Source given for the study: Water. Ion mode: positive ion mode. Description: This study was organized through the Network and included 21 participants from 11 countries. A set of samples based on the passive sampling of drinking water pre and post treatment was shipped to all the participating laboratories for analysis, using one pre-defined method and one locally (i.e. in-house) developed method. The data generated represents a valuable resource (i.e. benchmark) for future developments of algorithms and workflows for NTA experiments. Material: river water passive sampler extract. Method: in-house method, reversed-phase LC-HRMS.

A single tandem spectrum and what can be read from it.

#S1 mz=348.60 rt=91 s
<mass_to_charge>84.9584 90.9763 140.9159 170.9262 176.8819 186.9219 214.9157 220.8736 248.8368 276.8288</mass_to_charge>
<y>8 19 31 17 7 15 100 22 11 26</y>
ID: Reads as inorganic or metal-containing ion.
